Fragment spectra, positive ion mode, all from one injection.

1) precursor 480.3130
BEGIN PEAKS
- 126.0882=2
- 168.0983=2
- 380.3290=32
- 381.3341=11
- 382.3452=100 (C27H44N+)
- 383.3500=32
- 384.3568=5 (C27H46N+)
- 398.3401=7 (C27H44NO+)
- 399.3467=3
- 400.3571=6 (C27H46NO+)
- 477.2388=2
- 477.3205=2
- 478.2954=8
- 480.3154=4 (C27H46NO4S+ (precursor))
END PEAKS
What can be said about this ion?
Likely formula C27H45NO4S ([M+H]+, ion C27H46NO4S+). Class: Steroids and steroid derivatives. A better scan would help confirm this. Elutes at 4.5 min.

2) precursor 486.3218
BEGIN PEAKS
- 133.0999=4 (C10H13+)
- 161.1310=5 (C12H17+)
- 273.2166=5 (C19H29O+)
- 383.2913=6
- 412.3224=7 (C24H46NO2S+)
- 430.3299=17 (C24H48NO3S+)
- 431.3423=5
- 450.2977=15 (C26H44NO3S+)
- 451.3072=9
- 468.3091=37 (C26H46NO4S+)
- 469.3144=5
- 472.3382=7
- 483.2958=5
- 486.3221=100 (C26H48NO5S+ (precursor))
END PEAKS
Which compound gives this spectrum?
Best ion formula, uncertain: C26H48NO5S+. Elutes at 4.6 min.
Chance of each structure for C26H47NO5S [M+H]+: CC(CCCNCCS(=O)(=O)O)C1CCC2C3CC(O)C4CC(O)CCC4(C)C3CCC12C, p=0.17; CC(CCCNCCS(=O)(=O)O)C1CCC2C3C(O)CC4CC(O)CCC4(C)C3CCC12C, p=0.13; CCC1C(O)C2C3CCC(C(C)CCCNS(=O)(=O)O)C3(C)CCC2C2(C)CCC(O)CC12, p=0.07; CC(CCCNCCS(=O)(=O)O)C1CCC2C3CCC4CC(O)CCC4(C)C3CC(O)C12C (in silico), p=0.03; not listed, p=0.60

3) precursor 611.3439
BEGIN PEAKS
- 108.0798=4 (C7H10N+)
- 150.0899=29 (C9H12NO+)
- 151.0934=6
- 166.0845=25 (C9H12NO2+)
- 168.1006=100 (C9H14NO2+)
- 169.1030=12
- 180.1000=8 (C10H14NO2+)
- 233.1646=5 (C14H21N2O+)
- 273.1587=5
- 275.1749=36
- 276.1778=7
- 291.1684=7
- 293.1845=73
- 294.1896=13
END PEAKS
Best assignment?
Best ion formula, uncertain: C33H47N4O7+. Class: Tetrapyrroles and derivatives. Elutes at 4.7 min.

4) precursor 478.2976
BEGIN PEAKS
- 380.3300=100 (C27H42N+)
- 381.3333=31
- 382.3369=4
- 398.3406=34 (C27H44NO+)
- 399.3442=10
- 400.3496=1
- 478.2972=26 (C27H44NO4S+ (precursor))
END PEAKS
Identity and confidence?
Best ion formula, uncertain: C27H44NO4S+. Class: Steroids and steroid derivatives. Elutes at 4.4 min.

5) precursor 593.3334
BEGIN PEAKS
- 271.1429=1
- 285.1577=2
- 343.1646=57
- 344.1719=100 (C22H22N3O+)
- 345.1758=23
- 346.1779=3
- 466.2350=1
- 467.2398=1
- 468.2489=23
- 469.2549=21 (C28H37O6+)
- 470.2591=6
- 471.2656=1
- 591.3173=2
- 593.3336=41 (C33H45N4O6+ (precursor))
END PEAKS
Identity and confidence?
Likely formula C33H44N4O6 ([M+H]+, ion C33H45N4O6+). Class: Tetrapyrroles and derivatives. Elutes at 4.1 min.
Chance of each structure for C33H44N4O6 [M+H]+: CCC1=C(C)C(=O)NC1CC1=NC(=Cc2[nH]c(CC3NC(=O)C(CC)C3C)c(C)c2CCC(=O)O)C(CCC(=O)O)=C1C (in silico), p=0.12; CCC=C(C)C(Cc1[nH]c(C=C2N=C(CC3NC(=O)C(C)=C3CC)C(C)=C2CCC(=O)O)c(CCC(=O)O)c1C)NC=O, p=0.04; not listed, p=0.84

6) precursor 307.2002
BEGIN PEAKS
- 83.0839=4 (C6H11+)
- 108.0770=3
- 109.0867=5
- 122.0940=89 (C8H12N+)
- 123.0976=10
- 126.0884=8 (C7H12NO+)
- 127.0936=2
- 138.0918=4 (C8H12NO+)
- 164.1045=17 (C10H14NO+)
- 180.1019=8 (C10H14NO2+)
- 182.1157=100 (C10H16NO2+)
- 183.1195=10
- 247.1765=16 (C15H23N2O+)
- 248.1823=7
END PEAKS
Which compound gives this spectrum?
Best ion formula, uncertain: C17H27N2O3+. Elutes at 4.3 min.

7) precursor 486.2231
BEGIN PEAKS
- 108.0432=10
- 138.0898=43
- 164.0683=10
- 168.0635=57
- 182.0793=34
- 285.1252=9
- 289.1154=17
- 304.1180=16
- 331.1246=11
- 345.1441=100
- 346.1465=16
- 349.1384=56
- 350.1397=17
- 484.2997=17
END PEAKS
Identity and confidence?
Formula candidates: C23H37NO8P+, score 0.11. Elutes at 3.9 min.

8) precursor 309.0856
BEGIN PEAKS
- 180.0803=3
- 205.0749=3
- 206.0819=19
- 207.0909=8 (C14H11N2+)
- 217.0747=3
- 221.0701=3
- 234.0740=2
- 235.0860=6 (C15H11N2O+)
- 236.0733=2
- 263.0801=100 (C16H11N2O2+)
- 264.0827=13
- 281.0906=8 (C16H13N2O3+)
- 291.0749=4 (C17H11N2O3+)
- 309.0895=3
END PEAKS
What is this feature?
Likely Flazin, O=C(O)c1cc2c([nH]c3ccccc32)c(-c2ccc(CO)o2)n1 (C17H12N2O4, [M+H]+). Class: Harmala alkaloids. Elutes at 4.0 min.
Chance of each structure for C17H12N2O4 [M+H]+: Flazin, O=C(O)c1cc2c([nH]c3ccccc32)c(-c2ccc(CO)o2)n1, p=0.81; not listed, p=0.19

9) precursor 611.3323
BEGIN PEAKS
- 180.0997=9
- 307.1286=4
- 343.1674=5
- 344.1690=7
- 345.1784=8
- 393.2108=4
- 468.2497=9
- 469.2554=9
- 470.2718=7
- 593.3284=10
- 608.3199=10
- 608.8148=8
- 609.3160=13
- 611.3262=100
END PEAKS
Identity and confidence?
Likely formula C33H44N4O7 ([M+H]+, ion C33H45N4O7+). Class: Tetrapyrroles and derivatives. The selected precursor is its M+2 isotope peak. Elutes at 3.8 min.

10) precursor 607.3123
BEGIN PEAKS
- 166.0863=3
- 180.1000=100 (C10H14NO2+)
- 181.1049=10
- 182.0789=6 (C9H12NO3+)
- 301.1549=21
- 303.1682=69
- 304.1730=11
- 315.1320=8
- 317.1497=33
- 318.1562=7 (C20H20N3O+)
- 345.1458=3
- 464.2125=4
- 482.2242=4
- 484.2389=5
END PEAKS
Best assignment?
Likely formula C33H42N4O7 ([M+H]+, ion C33H43N4O7+). Elutes at 4.3 min.

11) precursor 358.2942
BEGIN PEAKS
- 147.0801=2 (C10H11O+)
- 171.1158=2 (C13H15+)
- 187.1459=2 (C14H19+)
- 188.1639=11 (C10H22NO2+)
- 216.1968=7
- 358.2941=100 (C20H40NO4+ (precursor))
END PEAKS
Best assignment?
Best ion formula, uncertain: C20H40NO4+. A better scan would help confirm this. Elutes at 4.0 min.

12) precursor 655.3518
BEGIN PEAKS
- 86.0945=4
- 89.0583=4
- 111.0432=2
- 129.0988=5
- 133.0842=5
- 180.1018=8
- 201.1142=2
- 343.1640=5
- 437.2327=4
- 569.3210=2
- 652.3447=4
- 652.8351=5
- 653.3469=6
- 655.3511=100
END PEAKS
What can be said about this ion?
Small ions: 89.0583 C4H9O2+, 86.0945 C5H12N+. Elutes at 3.9 min.

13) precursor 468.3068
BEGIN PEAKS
- 110.0695=44 (C5H8N3+)
- 156.0756=42 (C6H10N3O2+)
- 168.1012=10 (C9H14NO2+)
- 180.1009=60 (C10H14NO2+)
- 181.1036=11
- 194.1037=15
- 297.1574=13
- 303.1713=7
- 343.1644=21
- 345.1410=23
- 420.2832=5 (C23H38N3O4+)
- 422.3017=32 (C23H40N3O4+)
- 423.2981=10
- 468.3073=100 (C24H42N3O6+ (precursor))
END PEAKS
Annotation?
Best ion formula, uncertain: C24H42N3O6+. A better scan would help confirm this. Elutes at 4.0 min.

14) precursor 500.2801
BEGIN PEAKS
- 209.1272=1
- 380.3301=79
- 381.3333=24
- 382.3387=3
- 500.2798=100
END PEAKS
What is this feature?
Best ion formula, uncertain: C27H43NNaO4S+. A better scan would help confirm this. Elutes at 4.4 min.

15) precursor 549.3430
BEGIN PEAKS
- 227.1538=2
- 285.1591=2
- 299.1744=58
- 300.1814=100
- 301.1861=20
- 302.1887=3
- 424.2572=12
- 425.2663=19 (C27H37O4+)
- 426.2689=7
- 427.2770=1
- 547.3267=1
- 549.3429=26 (C32H45N4O4+ (precursor))
END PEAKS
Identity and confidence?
Likely formula C32H44N4O4 ([M+H]+, ion C32H45N4O4+). A better scan would help confirm this. Elutes at 4.5 min.

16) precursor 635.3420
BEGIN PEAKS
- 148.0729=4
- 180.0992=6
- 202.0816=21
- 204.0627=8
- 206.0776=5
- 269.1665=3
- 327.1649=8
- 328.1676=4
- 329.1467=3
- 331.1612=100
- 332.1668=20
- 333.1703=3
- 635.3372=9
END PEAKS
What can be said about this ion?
Best ion formula, uncertain: C33H48N4NaO7+. Another ion of the same compound would help confirm this. Elutes at 4.7 min.

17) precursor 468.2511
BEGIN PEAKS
- 110.0686=33 (C5H8N3+)
- 126.0894=7 (C7H12NO+)
- 150.0886=5 (C9H12NO+)
- 156.0738=37 (C6H10N3O2+)
- 166.0845=16 (C9H12NO2+)
- 180.1004=18 (C10H14NO2+)
- 285.1587=9
- 303.1673=5 (C17H23N2O3+)
- 343.1650=7
- 344.1724=53
- 345.1786=100
- 346.1803=15
- 466.2876=6
- 468.2563=8
END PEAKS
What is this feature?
Best ion formula, uncertain: C26H34N3O5+. Elutes at 3.9 min.

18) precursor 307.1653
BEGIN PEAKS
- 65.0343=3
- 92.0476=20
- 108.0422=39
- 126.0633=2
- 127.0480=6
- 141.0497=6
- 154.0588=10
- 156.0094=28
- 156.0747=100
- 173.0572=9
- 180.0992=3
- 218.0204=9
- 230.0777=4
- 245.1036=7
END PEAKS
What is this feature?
Composition C16H23N2O4+; not identified further. A better scan would help confirm this. Much of the strong signal is not assigned to this ion. Elutes at 3.8 min.

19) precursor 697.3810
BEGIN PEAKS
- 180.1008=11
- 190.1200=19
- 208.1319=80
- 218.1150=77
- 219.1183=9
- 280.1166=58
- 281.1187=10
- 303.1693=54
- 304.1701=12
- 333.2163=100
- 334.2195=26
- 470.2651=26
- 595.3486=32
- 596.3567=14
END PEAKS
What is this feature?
Unknown. Elutes at 4.6 min.

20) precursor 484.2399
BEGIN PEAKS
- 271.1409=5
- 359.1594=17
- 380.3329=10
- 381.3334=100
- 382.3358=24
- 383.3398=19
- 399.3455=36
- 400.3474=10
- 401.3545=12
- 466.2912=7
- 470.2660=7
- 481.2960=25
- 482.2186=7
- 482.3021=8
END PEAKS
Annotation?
Best ion formula, uncertain: C26H34N3O6+. A better scan would help confirm this. Much of the strong signal is not assigned to this ion. Elutes at 4.4 min.

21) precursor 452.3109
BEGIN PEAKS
- 110.0703=36 (C5H8N3+)
- 135.0781=6 (C9H11O+)
- 156.0747=36 (C6H10N3O2+)
- 168.1014=7 (C9H14NO2+)
- 283.2023=5 (C15H27N2O3+)
- 337.2132=5 (C23H29O2+)
- 345.1790=5
- 355.2234=6
- 399.2862=11
- 406.3056=21 (C23H40N3O3+)
- 408.3160=6 (C23H42N3O3+)
- 431.3339=24
- 432.3408=6
- 452.3116=100 (C24H42N3O5+ (precursor))
END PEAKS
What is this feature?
Best ion formula, uncertain: C24H42N3O5+. Elutes at 4.4 min.

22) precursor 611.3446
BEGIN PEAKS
- 180.1000=6 (C10H14NO2+)
- 301.1534=14
- 329.1502=7
- 343.1638=20
- 344.1718=41 (C22H22N3O+)
- 345.1766=10
- 467.2400=5 (C28H35O6+)
- 468.2493=100
- 469.2527=36
- 470.2597=8
- 593.3338=75 (C33H45N4O6+)
- 594.3366=29
- 595.3409=6
- 611.3434=7 (C33H47N4O7+ (precursor))
END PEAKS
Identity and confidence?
Best ion formula, uncertain: C33H47N4O7+. Another ion of the same compound would help confirm this. Elutes at 3.9 min.

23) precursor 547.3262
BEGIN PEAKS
- 180.1038=5
- 298.1693=3
- 299.1751=100
- 300.1777=26
- 301.1907=13
- 422.2448=11
- 423.2419=6 (C29H31N2O+)
- 424.2607=21 (C30H34NO+)
- 425.2737=3
- 426.2703=8
- 427.2807=3
- 465.1906=3
- 545.2734=3
- 547.3234=11 (C32H43N4O4+ (precursor))
END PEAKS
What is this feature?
Likely formula C32H42N4O4 ([M+H]+, ion C32H43N4O4+). A better scan would help confirm this. Elutes at 4.5 min.

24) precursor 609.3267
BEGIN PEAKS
- 124.0749=2
- 126.0905=2
- 164.0681=1
- 180.1000=100 (C10H14NO2+)
- 181.1032=12
- 182.0787=2
- 259.1795=2
- 287.1378=2
- 303.1689=27
- 304.1712=5
- 305.1823=4
- 317.1481=2
- 484.2426=5
- 485.2451=2
END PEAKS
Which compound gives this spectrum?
Likely formula C33H44N4O7 ([M+H]+, ion C33H45N4O7+). Class: Tetrapyrroles and derivatives. Elutes at 4.5 min.
Chance of each structure for C33H44N4O7 [M+H]+: CCC1=C(C)C(Cc2[nH]c(Cc3[nH]c(CC4NC(=O)C(C)=C4CCO)c(C)c3CCC(=O)O)c(CCC(=O)O)c2C)NC1=O, p=0.30; CC=C1C(=O)NC(Cc2[nH]c(Cc3[nH]c(=CC4NC(=O)C(C)C4CC)c(=CO)c3CCC(=O)O)c(CCC(=O)O)c2C)C1C, p=0.04; CCC1C(=O)NC(Cc2[nH]c(Cc3[nH]c(C=C4NC(=O)C(C)C4CC)c(C)c3CCC(=O)O)c(CCC(=O)O)c2C)C1=CO, p=0.04; not listed, p=0.62

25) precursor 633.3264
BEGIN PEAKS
- 143.0803=4
- 148.0748=7 (C9H10NO+)
- 180.1013=6 (C10H14NO2+)
- 202.0813=29
- 204.0616=26
- 205.0673=7
- 206.0756=7
- 325.1550=9
- 327.1614=6
- 329.1470=57
- 330.1516=11
- 331.1620=100
- 332.1653=19
- 633.3201=8 (C33H46N4NaO7+ (precursor))
END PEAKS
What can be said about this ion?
Best ion formula, uncertain: C33H46N4NaO7+. Another ion of the same compound would help confirm this. Elutes at 4.5 min.

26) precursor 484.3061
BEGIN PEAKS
- 126.0869=4
- 180.0997=12 (C10H14NO2+)
- 194.0776=5 (C10H12NO3+)
- 201.1258=5 (C14H17O+)
- 238.1313=4
- 331.1730=4
- 359.1515=8
- 448.2842=18 (C29H38NO3+)
- 463.2694=4
- 466.2932=52 (C29H40NO4+)
- 467.3007=11
- 481.2916=6
- 482.2690=5
- 484.3044=100 (C29H42NO5+ (precursor))
END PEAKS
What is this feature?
Likely formula C29H41NO5 ([M+H]+, ion C29H42NO5+). Elutes at 4.3 min.
Chance of each structure for C29H41NO5 [M+H]+: CC1CC(=O)C2CC(=O)C3C(C)(CC45OC(=O)CC3(C)C4(C)CCC34CC(C)CC(CN35)O4)C2C1 (in silico), p=0.13; C=C1CC2C(CC(=O)C3C2(C)CC24OC(=O)CC3(C)C2(C)CCC23CC(C)CC(CN24)O3)CC1O, p=0.06; not listed, p=0.81

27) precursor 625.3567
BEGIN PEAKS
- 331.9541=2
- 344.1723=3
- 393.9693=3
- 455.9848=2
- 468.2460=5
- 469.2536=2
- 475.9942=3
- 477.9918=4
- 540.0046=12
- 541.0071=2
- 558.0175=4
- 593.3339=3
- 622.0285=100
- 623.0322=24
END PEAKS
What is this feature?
Composition C34H49N4O7+; not identified further. A better scan would help confirm this. Much of the strong signal is not assigned to this ion. Elutes at 4.2 min.

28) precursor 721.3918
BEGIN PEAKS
- 89.0581=5
- 133.0836=8
- 169.0739=4 (C11H9N2+)
- 180.1007=5 (C10H14NO2+)
- 472.2042=5 (C29H30NO5+)
- 473.2185=9
- 474.2207=6 (C29H32NO5+)
- 481.2552=5
- 598.3095=5 (C37H44NO6+)
- 599.3086=4
- 718.3852=10
- 718.8894=7
- 719.3685=4
- 721.3905=100 (C43H53N4O6+ (precursor))
END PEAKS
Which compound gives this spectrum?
Best ion formula, uncertain: C43H53N4O6+. A better scan would help confirm this. Elutes at 4.0 min.

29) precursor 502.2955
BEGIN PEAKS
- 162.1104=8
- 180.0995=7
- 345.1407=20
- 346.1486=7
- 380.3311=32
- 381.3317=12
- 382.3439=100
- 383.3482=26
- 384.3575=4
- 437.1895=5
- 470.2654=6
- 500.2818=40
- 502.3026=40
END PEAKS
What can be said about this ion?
Best ion formula, uncertain: C27H45NNaO4S+. Another ion of the same compound would help confirm this. Elutes at 4.5 min.

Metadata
Species: Homo sapiens
Instrument: maXis
Preparation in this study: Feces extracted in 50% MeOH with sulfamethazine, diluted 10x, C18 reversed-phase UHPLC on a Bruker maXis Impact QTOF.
Method: C18 RP-UHPLC, Bruker maXis Impact
Extract: 50% methanol
Clinical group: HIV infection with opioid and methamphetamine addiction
Treatment: no buffer
Material: feces
Study: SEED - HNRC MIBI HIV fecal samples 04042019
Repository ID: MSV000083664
